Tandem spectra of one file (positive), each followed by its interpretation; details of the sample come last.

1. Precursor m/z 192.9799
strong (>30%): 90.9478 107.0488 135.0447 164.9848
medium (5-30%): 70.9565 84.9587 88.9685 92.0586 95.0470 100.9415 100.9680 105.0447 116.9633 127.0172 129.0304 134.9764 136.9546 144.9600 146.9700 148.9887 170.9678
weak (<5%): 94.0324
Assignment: Reads as inorganic or metal-containing ion. Confidence 0.80. RT = 99 s

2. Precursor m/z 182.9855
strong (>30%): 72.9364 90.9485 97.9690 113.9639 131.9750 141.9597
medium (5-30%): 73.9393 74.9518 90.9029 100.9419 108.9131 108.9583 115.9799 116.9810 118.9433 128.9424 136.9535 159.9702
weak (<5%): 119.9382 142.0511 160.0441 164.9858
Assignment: Reads as inorganic or metal-containing ion. Confidence 0.80. RT = 101 s

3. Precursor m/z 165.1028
strong (>30%): 72.0438 [C3H6NO+] 165.1015 [precursor]
medium (5-30%): 77.0384 [C6H5+] 92.0462 95.0434 96.0034 105.0447 [C6H5N2+] 120.0445 [C7H6NO+] 150.0265
weak (<5%): 70.9627 84.9533 90.9911 93.0522 106.0423 107.0483 118.0792 123.0164 123.0425 132.0722 148.1111
Assignment: Composition C9H13N2O+; not identified further. A better scan would help confirm this. Confidence 0.98. RT = 105 s.
Ranked candidates: 0.28 (4-hydroxyanilino)methylidene-dimethylazanium, C[N+](C)=CNc1ccc(O)cc1 as [M+H]+ | 0.13 N'-(3-hydroxyphenyl)-N,N-dimethylformamidine, CN(C)C=Nc1cccc(O)c1 as [M+H]+ | 0.59 other

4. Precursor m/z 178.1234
strong (>30%): 91.0547 [C7H7+] 178.1234 [precursor]
medium (5-30%): 119.0508
weak (<5%): 91.0303 92.0602 120.0542
Assignment: Ion formula probably C11H16NO+. The call may need more than this one scan. Confidence 0.82. RT = 106 s.
Ranked candidates for C11H16NO [M]+: 0.27 (2-formylphenyl)methyl-trimethylazanium, C[N+](C)(C)Cc1ccccc1C=O | 0.18 (4-formylphenyl)methyl-trimethylazanium, C[N+](C)(C)Cc1ccc(C=O)cc1 | 0.04 trimethyl-(2-oxo-1-phenylethyl)azanium, C[N+](C)(C)C(C=O)c1ccccc1 | 0.04 trimethyl(phenacyl)azanium, C[N+](C)(C)CC(=O)c1ccccc1 | 0.47 other

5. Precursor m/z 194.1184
strong (>30%): 107.0491 [C7H7O+] 135.0450 [C8H7O2+] 194.1184 [precursor]
medium (5-30%): 95.0502 [C6H7O+] 105.0449 108.0552
weak (<5%): 116.9739 117.9912 136.9539 140.9863 142.9837 181.0732 188.9226
Assignment: Composition C11H16NO2+; not identified further. A better scan would help confirm this. Confidence 0.98. RT = 111 s.
Ranked candidates: 0.13 (4-carboxyphenyl)methyl-trimethylazanium, C[N+](C)(C)Cc1ccc(C(=O)O)cc1 as [M]+ | 0.03 2-phenyl-2-(trimethylazaniumyl)acetate, C[N+](C)(C)C(C(=O)[O-])c1ccccc1 as [M+H]+ | 0.03 C[N+](C)(C)CC(=O)c1ccc(O)cc1 as [M]+ (in silico) | 0.81 other

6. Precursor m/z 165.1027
strong (>30%): 72.0438 [C3H6NO+]
medium (5-30%): 77.0382 [C6H5+] 92.0494 [C6H6N+] 95.0480 105.0444 [C6H5N2+] 120.0451 [C7H6NO+] 165.1041 [precursor]
weak (<5%): 73.0484 150.0236
Assignment: [M+H]+ of C9H12N2O; best candidate, uncertain: Fenuron, CN(C)C(=O)Nc1ccccc1. Confidence 0.69. RT = 113 s.
Ranked candidates for C9H12N2O [M+H]+: 0.69 Fenuron, CN(C)C(=O)Nc1ccccc1 | 0.31 other

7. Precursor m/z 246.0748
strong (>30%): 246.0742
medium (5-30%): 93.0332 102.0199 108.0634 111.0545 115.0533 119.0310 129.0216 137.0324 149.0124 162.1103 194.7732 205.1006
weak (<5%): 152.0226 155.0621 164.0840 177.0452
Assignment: Composition C11H13NNaO4+; not identified further. Another ion of the same compound would help confirm this. RT = 117 s

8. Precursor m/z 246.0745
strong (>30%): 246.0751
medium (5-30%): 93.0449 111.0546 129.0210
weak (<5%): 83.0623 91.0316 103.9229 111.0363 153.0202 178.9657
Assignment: Composition C11H13NNaO4+; not identified further. Another ion of the same compound would help confirm this. RT = 118 s

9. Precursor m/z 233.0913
strong (>30%): 72.0440 [C3H6NO+] 137.0717 [C7H9N2O+] 233.0914 [precursor]
medium (5-30%): 73.0462 77.0351 94.0637 [C4H9NNa+] 95.0499 [C6H7O+] 105.0456 [C6H5N2+] 132.9616 145.0038 145.0270 [C7H6NaO2+] 146.0343 160.0367 [C7H7NNaO2+] 164.9846 168.0269 173.0331 [C7H6N2NaO2+] 188.0306
weak (<5%): 120.0493 133.0096 159.9762 174.9875 176.9772 187.9647 201.0237 204.0925 205.0288 212.9536 214.9815
Assignment: Ion formula probably C10H14N2NaO3+. Another ion of the same compound would help confirm this. Confidence 0.80. RT = 121 s

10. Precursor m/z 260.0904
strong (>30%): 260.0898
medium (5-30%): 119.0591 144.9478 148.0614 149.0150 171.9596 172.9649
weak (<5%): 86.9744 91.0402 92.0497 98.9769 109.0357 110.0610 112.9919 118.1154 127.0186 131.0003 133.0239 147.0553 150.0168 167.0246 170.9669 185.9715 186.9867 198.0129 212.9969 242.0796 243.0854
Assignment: Neutral losses: H2O to 242.0796. Low-mass fragments fit 110.0610 C6H8NO+, 92.0497 C6H6N+. No confident formula. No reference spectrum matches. RT = 128 s

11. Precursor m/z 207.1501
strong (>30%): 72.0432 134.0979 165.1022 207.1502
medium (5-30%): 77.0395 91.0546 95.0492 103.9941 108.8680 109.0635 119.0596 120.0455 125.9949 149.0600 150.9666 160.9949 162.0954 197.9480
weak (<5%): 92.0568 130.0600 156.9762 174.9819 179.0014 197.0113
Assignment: Ion formula probably C12H19N2O+. Another ion of the same compound would help confirm this. RT = 129 s

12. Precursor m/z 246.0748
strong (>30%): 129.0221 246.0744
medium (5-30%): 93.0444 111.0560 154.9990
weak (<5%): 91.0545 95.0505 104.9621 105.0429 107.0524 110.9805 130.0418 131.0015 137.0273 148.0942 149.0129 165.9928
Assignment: [M+Na]+ of C11H13NO4; best candidate, uncertain: Dioxacarb, CNC(=O)Oc1ccccc1C1OCCO1. Another ion of the same compound would help confirm this. Confidence 0.66. RT = 130 s

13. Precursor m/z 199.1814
strong (>30%): 72.0443 [C3H6NO+] 199.1799 [precursor]
medium (5-30%): 175.9721 176.9831 194.9909
weak (<5%): 73.0383 97.0294 118.8833 146.9615 150.9718 151.0060 170.9959 174.9686
Assignment: [M+H]+ of C11H22N2O; best candidate, uncertain: Cycluron, CN(C)C(=O)NC1CCCCCCC1. Likely class: Organic carbonic acids and derivatives. A better scan would help confirm this. Confidence 0.65. RT = 131 s.
Ranked candidates for C11H22N2O [M+H]+: 0.65 Cycluron, CN(C)C(=O)NC1CCCCCCC1 | 0.35 other

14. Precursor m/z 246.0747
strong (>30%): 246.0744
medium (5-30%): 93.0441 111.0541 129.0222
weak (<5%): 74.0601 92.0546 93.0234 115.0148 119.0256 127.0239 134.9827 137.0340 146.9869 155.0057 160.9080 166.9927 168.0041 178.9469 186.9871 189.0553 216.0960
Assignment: Composition C11H13NNaO4+; not identified further. Another ion of the same compound would help confirm this. RT = 132 s

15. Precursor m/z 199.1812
strong (>30%): 72.0441 [C3H6NO+] 199.1798 [precursor]
medium (5-30%): 89.0724 176.9828 194.9896
weak (<5%): 78.9912 118.0321 128.0309 135.9459 141.0138 148.9783 157.9491 158.0063 179.0007
Assignment: [M+H]+ of C11H22N2O; best candidate, uncertain: Cycluron, CN(C)C(=O)NC1CCCCCCC1. Confidence 0.70. RT = 134 s.
Ranked candidates for C11H22N2O [M+H]+: 0.70 Cycluron, CN(C)C(=O)NC1CCCCCCC1 | 0.30 other

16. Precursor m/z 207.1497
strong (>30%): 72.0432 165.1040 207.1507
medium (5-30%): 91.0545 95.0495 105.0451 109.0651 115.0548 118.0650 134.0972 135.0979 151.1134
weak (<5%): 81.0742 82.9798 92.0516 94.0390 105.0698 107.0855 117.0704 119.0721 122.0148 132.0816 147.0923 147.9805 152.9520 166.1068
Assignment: [M+H]+ of C12H18N2O; best candidate, uncertain: Isoproturon, CC(C)c1ccc(NC(=O)N(C)C)cc1. RT = 138 s

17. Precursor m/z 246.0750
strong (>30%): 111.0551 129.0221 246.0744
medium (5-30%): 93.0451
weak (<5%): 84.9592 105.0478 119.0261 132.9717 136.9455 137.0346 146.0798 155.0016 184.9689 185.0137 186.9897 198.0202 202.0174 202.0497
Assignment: Composition C11H13NNaO4+; not identified further. Another ion of the same compound would help confirm this. RT = 144 s

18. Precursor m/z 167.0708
strong (>30%): 81.0333 [C5H5O+] 95.0493 [C6H7O+] 105.0453 123.0441 [C7H7O2+]
medium (5-30%): 77.0379 [C6H5+] 84.9585 93.0326 109.0281 [C6H5O2+]
weak (<5%): 96.0537 102.9741 106.0506 111.0440 [C6H7O2+] 121.0336 124.0471 153.0343
Assignment: Composition C9H11O3+; not identified further. May be an in-source fragment. Confidence 1.00. RT = 148 s

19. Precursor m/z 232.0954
strong (>30%): 72.0440 [C3H6NO+] 94.0650 [C6H8N+] 137.0718 145.0262 [C7H6NaO2+]
medium (5-30%): 95.0489 [C6H7O+] 105.0456 120.0430 [C5H7NNaO+] 140.0302 159.9704 160.0368 [C7H7NNaO2+] 168.0251 188.0307 232.0959 [precursor]
weak (<5%): 77.0384 [C6H5+] 92.0507 133.0255 141.0282 173.0304 213.0844
Assignment: Tentatively Propoxur, CNC(=O)Oc1ccccc1OC(C)C or a related isomer (C11H15NO3, [M+Na]+). Likely class: Benzene and substituted derivatives. Confidence 0.58. RT = 153 s.
Ranked candidates for C11H15NO3 [M+Na]+: 0.43 Propoxur, CNC(=O)Oc1ccccc1OC(C)C | 0.57 other

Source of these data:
MS platform: maXis
Method: LC-MS/MS, qTOF maXis II HD
Material: pesticide standard mix 3
Run type: standard
Data set: Pesticide standards on the qTOF Maxis II HD in positive and negative ionisation mode. Collected for the EU project 3D-Plant2Cells
